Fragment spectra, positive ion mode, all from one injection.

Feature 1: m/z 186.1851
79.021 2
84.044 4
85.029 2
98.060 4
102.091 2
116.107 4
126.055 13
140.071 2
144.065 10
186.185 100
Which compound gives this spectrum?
Composition C11H24NO+; not identified further. A better scan would help confirm this. Retention time: 9.7 min.

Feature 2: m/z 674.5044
83.101 2
95.050 4
97.065 3
99.081 5 C6H11O+
101.096 4 C6H13O+
115.075 12 C6H11O2+
117.091 100 C6H13O2+
145.102 2
175.133 43 C9H19O3+
233.175 15 C12H25O4+
291.217 3
349.259 3
507.066 3
What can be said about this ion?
[M+NH4]+ of C33H68O12, probably PPG (11), CC(O)COC(C)COC(C)COC(C)COC(C)COC(C)COC(C)COC(C)COC(C)COC(C)COC(C)CO. Class: Organooxygen compounds. Retention time: 9.6 min.
Possible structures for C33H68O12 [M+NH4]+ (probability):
- PPG (11), CC(O)COC(C)COC(C)COC(C)COC(C)COC(C)COC(C)COC(C)COC(C)COC(C)COC(C)CO 0.71
- not listed 0.29

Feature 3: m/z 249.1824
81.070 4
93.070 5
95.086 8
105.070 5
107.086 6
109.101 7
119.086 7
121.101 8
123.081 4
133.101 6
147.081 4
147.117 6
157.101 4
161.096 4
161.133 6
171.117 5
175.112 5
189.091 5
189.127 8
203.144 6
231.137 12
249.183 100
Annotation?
Best ion formula, uncertain: C14H26NaO2+. Retention time: 9.8 min.

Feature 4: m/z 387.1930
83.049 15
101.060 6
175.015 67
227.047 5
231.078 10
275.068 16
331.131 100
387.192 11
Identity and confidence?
Mass differences fit C4H8 to 331.131. Candidate ion formulas, none certain: C19H32O6P+ (score 0.61, explains 100%); C24H28NaO3+ (score 0.10, explains 100%). Under C19H32O6P+: fragments: 331.131 C15H24O6P+, 275.068 C11H16O6P+, 231.078 C10H16O4P+, 227.047 C10H12O4P+, 175.015 C6H8O4P+, 101.060 C5H9O2+, 83.049 C5H7O+. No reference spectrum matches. Retention time: 9.6 min.

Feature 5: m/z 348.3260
91.054 3
95.086 2
97.065 2
107.086 3
111.044 4
119.086 4
121.101 3
129.055 3
130.159 8 C8H20N+
145.101 2
159.117 3
161.081 2
183.117 3
203.143 4
219.175 100 C15H23O+
267.174 3
271.170 4
285.185 11
295.169 3
313.179 9
331.189 12
348.327 5 C23H42NO+ precursor
Identity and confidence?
Best ion formula, uncertain: C23H42NO+. Class: Benzene and substituted derivatives. Retention time: 9.7 min.

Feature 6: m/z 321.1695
83.049 55 C5H7O+
95.085 41 C7H11+
107.085 48 C8H11+
109.101 43 C8H13+
119.086 55 C9H11+
121.101 36 C9H13+
123.080 33 C8H11O+
133.101 69 C10H13+
135.080 35 C9H11O+
145.101 42 C11H13+
147.117 37 C11H15+
159.117 45 C12H15+
161.096 34 C11H13O+
173.133 32 C13H17+
229.123 32 C15H17O2+ (loss of C3H8O3)
243.138 47 C16H19O2+ (loss of C2H6O3)
257.153 35 C17H21O2+ (loss of CH2O2 + H2O)
275.200 37
285.148 38 C18H21O3+ (loss of 2 H2O)
303.159 85 C18H23O4+ (loss of H2O)
303.196 73
321.170 100 C18H25O5+ precursor
Which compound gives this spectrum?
Ion C18H25O5+, likely [M+H]+ of C18H24O5; structure open. Retention time: 9.7 min.

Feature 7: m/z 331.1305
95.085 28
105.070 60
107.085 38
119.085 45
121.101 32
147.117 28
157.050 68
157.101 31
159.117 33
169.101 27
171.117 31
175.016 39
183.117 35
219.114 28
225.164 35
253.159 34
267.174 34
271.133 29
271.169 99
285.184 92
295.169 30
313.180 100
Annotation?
Fragments with one fitting formula: 171.117 C13H15+, 169.101 C13H13+, 159.117 C12H15+, 157.101 C12H13+, 157.050 C7H9O4+, 147.117 C11H15+, 121.101 C9H13+, 119.085 C9H11+, 107.085 C8H11+, 105.070 C8H9+, 95.085 C7H11+. Formula: undetermined. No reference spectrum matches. Retention time: 9.6 min.

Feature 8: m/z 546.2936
81.070 7 C6H9+
83.086 4
85.101 8 C6H13+
93.070 4 C7H9+
95.085 22 C7H11+
97.102 6 C7H13+
99.044 3
105.070 4 C8H9+
107.086 4 C8H11+
109.102 14 C8H13+
111.117 7 C8H15+
119.085 7 C9H11+
121.065 3
121.101 5 C9H13+
123.117 9 C9H15+
143.085 4
147.118 4 C11H15+
173.132 3
211.206 28 C14H27O+
229.216 7 C14H29O2+
285.243 100 C17H33O3+
303.253 9 C17H35O4+
Best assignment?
A weak lead: SQMG 14:0, C23H44O11S, [M+NH4]+. Retention time: 9.8 min.

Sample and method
Source given for the study: environmental samples
Mass spectrometer: Q Exactive
Extract: solid phase extraction (PPL), methanol
Method: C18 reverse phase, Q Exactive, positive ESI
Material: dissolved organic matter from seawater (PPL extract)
Data set: Lab ETNP 2017 and 2018
Repository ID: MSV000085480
